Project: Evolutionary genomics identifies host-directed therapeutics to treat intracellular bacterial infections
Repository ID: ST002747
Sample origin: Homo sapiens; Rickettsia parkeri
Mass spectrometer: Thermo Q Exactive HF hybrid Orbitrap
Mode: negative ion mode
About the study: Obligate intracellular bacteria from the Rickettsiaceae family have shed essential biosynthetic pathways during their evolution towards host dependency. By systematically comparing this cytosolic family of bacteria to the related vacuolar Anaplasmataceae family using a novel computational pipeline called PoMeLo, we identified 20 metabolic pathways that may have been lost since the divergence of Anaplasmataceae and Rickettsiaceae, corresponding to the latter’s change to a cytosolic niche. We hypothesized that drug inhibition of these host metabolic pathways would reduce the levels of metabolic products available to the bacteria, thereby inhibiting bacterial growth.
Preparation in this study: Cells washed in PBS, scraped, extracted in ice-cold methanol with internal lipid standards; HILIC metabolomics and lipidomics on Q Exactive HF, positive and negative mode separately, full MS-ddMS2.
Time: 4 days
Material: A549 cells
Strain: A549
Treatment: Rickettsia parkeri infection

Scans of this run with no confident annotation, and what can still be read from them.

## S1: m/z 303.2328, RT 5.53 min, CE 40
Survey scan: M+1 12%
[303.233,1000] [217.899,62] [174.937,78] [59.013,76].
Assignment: Ion formula C20H31O2-; adduct and structure open. This scan alone may not settle the call.

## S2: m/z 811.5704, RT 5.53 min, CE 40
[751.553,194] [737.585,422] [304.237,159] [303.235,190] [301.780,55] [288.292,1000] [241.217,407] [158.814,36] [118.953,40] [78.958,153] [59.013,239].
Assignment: Ion formula C45H81NO9P-; adduct and structure open. The selected precursor is its M+1 isotope peak. The spectrum may be mixed.

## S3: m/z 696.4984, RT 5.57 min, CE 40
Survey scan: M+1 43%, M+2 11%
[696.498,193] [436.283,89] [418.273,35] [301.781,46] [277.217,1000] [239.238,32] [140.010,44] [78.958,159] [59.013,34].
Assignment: Ion C39H71NO7P-, likely [M-H]- of C39H72NO7P; structure open. Likely class: Glycerophospholipids. (p = 0.96).
Fragment ions: 696.498: C39H71NO7P- precursor; 436.283: C21H43NO6P-; 277.217: C18H29O2-

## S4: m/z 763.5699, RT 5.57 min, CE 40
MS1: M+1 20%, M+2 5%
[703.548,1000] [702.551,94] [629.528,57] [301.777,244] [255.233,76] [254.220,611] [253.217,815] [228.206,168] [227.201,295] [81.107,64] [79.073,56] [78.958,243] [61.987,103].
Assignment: Ion formula C41H81NO9P-; adduct and structure open. The selected precursor is its M+1 isotope peak.

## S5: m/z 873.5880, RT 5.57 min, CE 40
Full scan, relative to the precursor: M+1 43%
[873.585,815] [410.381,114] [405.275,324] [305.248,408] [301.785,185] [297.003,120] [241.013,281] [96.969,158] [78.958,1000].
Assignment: Ion formula C47H86O12P-; adduct and structure open.

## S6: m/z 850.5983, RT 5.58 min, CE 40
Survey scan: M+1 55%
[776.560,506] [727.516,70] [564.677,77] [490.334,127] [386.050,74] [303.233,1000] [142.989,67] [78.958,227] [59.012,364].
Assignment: Tentatively the lipid PC O-38:6 (C46H82NO7P, [M+CH3COO]-). (p = 0.58).
Fragment ions: 776.560: C45H79NO7P- (C3H6O2 lost); 303.233: C20H31O2-

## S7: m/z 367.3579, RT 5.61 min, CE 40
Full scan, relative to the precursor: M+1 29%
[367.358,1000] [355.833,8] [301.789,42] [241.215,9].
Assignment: Tentative composition C24H47O2-. This scan alone may not settle the call.

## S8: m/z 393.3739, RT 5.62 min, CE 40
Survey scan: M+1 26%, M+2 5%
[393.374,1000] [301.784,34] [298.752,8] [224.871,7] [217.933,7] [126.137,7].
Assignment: Tentative composition C26H49O2-. Possibly formed in the source.

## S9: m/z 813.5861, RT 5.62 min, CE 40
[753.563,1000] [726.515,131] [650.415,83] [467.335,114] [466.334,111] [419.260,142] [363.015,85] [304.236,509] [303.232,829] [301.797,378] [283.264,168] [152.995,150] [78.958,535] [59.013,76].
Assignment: Ion formula C45H83NO9P-; adduct and structure open. The selected precursor is its M+1 isotope peak.

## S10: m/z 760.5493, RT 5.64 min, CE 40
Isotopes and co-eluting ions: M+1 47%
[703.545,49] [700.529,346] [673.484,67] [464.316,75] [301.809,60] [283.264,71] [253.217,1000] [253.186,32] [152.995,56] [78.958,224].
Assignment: Ion C41H79NO9P-, likely [M+HCOO]- of C40H78NO7P; structure open. Likely class: Glycerophospholipids. (p = 0.89).
Fragment ions: 700.529: C39H75NO7P- (C2H4O2 lost); 283.264: C18H35O2-; 253.217: C16H29O2-; 152.995: C3H6O5P-

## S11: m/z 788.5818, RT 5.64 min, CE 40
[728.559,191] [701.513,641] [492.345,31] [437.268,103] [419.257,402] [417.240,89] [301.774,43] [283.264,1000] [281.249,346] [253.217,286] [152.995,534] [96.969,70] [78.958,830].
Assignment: Tentative composition C43H83NO9P-. (p = 0.82) The spectrum may be mixed.
Fragment ions: 728.559: C41H79NO7P- (C2H4O2 lost); 701.513: C39H74O8P- (C4H9NO lost); 437.268: C21H42O7P-; 419.257: C21H40O6P-; 417.240: C21H38O6P-; 283.264: C18H35O2-; 281.249: C18H33O2-; 253.217: C16H29O2-; 152.995: C3H6O5P-; 96.969: H2O4P-

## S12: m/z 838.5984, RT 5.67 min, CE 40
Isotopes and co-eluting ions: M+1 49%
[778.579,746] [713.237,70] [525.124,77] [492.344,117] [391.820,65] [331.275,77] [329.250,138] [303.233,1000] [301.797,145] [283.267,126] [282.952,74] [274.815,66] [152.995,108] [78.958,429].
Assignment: Probably PC O-38:5, C46H84NO7P, as [M+HCOO]-.

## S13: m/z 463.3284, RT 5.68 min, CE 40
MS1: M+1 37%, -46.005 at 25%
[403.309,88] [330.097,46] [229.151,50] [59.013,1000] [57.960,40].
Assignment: Tentative composition C24H47O8-. This scan alone may not settle the call.

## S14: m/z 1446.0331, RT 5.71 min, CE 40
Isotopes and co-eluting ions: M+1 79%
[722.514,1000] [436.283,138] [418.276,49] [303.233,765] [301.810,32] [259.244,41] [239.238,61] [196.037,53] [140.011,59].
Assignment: Ion formula C82H147N2O14P2-; adduct and structure open. This ion alone may not settle the call. Some main peaks are unassigned, so the spectrum may be mixed.

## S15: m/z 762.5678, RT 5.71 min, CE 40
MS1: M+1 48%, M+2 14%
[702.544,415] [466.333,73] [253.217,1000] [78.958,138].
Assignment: Tentatively the lipid PC O-32:1 (C40H80NO7P, [M+HCOO]-). (p = 0.66).
Fragment ions: 702.544: C39H77NO7P- (C2H4O2 lost); 253.217: C16H29O2-

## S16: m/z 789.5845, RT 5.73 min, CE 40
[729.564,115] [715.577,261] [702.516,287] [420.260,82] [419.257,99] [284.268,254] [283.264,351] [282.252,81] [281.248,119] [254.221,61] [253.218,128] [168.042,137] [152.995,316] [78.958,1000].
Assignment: Tentative composition C43H83NO9P-. The selected precursor is its M+1 isotope peak. The spectrum may be mixed.

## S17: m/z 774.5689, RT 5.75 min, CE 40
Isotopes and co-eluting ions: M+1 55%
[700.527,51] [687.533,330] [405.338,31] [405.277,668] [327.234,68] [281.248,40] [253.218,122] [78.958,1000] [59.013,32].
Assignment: Ion formula C42H81NO9P-; adduct and structure open. This scan alone may not settle the call.

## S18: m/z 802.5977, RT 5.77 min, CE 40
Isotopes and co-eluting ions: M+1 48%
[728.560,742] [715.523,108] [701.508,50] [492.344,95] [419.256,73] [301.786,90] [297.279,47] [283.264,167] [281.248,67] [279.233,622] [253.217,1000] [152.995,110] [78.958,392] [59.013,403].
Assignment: Probably PC O-34:2, C42H82NO7P, as [M+CH3COO]-. (p = 0.85).
Fragment ions: 728.560: C41H79NO7P- (C3H6O2 lost); 492.344: C25H51NO6P-; 419.256: C21H40O6P-; 297.279: C19H37O2-; 283.264: C18H35O2-; 281.248: C18H33O2-; 279.233: C18H31O2-; 253.217: C16H29O2-

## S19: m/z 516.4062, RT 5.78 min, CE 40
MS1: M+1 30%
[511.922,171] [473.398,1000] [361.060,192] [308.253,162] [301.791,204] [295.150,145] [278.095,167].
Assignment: Tentative composition C32H54NO4-. This scan alone may not settle the call.

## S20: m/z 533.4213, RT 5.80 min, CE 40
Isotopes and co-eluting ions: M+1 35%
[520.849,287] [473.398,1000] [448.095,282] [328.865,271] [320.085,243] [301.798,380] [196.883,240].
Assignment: Tentative composition C33H57O5-. Some main peaks are unassigned, so the spectrum may be mixed.

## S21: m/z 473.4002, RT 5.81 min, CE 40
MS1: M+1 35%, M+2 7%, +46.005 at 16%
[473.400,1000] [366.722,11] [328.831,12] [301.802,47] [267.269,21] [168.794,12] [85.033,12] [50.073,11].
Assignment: Ion formula C31H53O3-; adduct and structure open. This scan alone may not settle the call.

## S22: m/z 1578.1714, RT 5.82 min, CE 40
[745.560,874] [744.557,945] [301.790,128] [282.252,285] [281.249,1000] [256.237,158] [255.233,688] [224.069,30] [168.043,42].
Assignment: Tentative composition C86H167N2O18P2-. This ion alone may not settle the call. Some main peaks are unassigned, so the spectrum may be mixed.

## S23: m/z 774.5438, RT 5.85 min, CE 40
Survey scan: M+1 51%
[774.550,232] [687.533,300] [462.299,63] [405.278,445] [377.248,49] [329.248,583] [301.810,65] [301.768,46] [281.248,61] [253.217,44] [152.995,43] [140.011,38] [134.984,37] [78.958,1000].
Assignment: Ion formula C45H77NO7P-; adduct and structure open. This scan alone may not settle the call.

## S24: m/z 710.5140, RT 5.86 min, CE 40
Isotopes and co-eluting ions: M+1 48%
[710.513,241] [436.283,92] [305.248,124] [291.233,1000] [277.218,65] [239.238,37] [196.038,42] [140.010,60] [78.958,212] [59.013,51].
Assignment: Tentative composition C40H73NO7P-.
Fragment ions: 710.513: C40H73NO7P- precursor; 436.283: C21H43NO6P-; 305.248: C20H33O2-; 291.233: C19H31O2-; 277.218: C18H29O2-; 196.038: C5H11NO5P-

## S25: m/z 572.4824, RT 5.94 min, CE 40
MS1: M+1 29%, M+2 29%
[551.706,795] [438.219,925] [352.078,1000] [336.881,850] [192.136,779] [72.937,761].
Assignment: Ion formula C34H67ClNO3-; adduct and structure open. This ion alone may not settle the call. Some main peaks are unassigned, so the spectrum may be mixed.

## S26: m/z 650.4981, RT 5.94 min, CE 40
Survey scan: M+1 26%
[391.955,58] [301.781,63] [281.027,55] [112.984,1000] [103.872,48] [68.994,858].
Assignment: Tentatively the lipid Cer 34:1;O2 (C34H67NO3, [M+CF3COO]-). This ion alone may not settle the call. (p = 0.56).
Fragment ions: 112.984: C2F3O2-

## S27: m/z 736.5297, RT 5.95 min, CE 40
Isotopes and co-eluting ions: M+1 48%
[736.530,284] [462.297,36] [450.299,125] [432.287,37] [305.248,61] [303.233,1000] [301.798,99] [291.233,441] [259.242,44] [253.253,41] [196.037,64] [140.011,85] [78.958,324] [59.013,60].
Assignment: Tentative composition C42H75NO7P-.
Fragment ions: 736.530: C42H75NO7P- precursor; 450.299: C22H45NO6P-; 305.248: C20H33O2-; 303.233: C20H31O2-; 291.233: C19H31O2-; 259.242: C19H31-; 253.253: C17H33O-; 196.037: C5H11NO5P-

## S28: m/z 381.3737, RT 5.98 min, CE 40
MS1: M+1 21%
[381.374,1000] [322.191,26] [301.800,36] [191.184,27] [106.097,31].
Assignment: Tentative composition C25H49O2-. This scan alone may not settle the call.

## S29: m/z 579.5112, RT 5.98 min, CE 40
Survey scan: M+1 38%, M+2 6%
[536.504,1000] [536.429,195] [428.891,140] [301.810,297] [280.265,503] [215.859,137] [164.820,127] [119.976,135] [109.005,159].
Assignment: Reads as inorganic or metal-containing ion. (p = 0.65)
